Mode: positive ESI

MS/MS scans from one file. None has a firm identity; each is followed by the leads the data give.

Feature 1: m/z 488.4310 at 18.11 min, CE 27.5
453.3954:753 313.2731:409[C19H37O3+ (C9H21NO2 lost)] 229.1429:999[C12H21O4+] 109.1011:651[C8H13+] 81.0698:655[C6H9+] 74.0964:718 71.0855:429[C5H11+] 67.0542:583[C5H7+] 60.0558:413 57.0701:631[C4H9+]
Interpretation: Ion formula probably C28H58NO5+. Estimated probability 0.61.

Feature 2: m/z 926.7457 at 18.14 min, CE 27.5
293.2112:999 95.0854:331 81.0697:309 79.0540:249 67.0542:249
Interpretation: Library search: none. No confident formula. Low-mass fragments fit 95.0854 C7H11+, 81.0697 C6H9+, 79.0540 C6H7+, 67.0542 C5H7+.

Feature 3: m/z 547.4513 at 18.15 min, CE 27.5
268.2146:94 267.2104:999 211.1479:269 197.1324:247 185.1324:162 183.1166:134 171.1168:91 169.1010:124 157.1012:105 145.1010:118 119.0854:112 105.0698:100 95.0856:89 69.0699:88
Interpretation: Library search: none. Tentative formulas, best first: C38H59O2+ (96% of fragment height). If C38H59O2+: assigned ions: 267.2104 C20H27+, 211.1479 C16H19+, 197.1324 C15H17+, 185.1324 C14H17+, 183.1166 C14H15+, 171.1168 C13H15+, 169.1010 C13H13+, 157.1012 C12H13+, 145.1010 C11H13+, 119.0854 C9H11+, 105.0698 C8H9+, 95.0856 C7H11+, 69.0699 C5H9+.
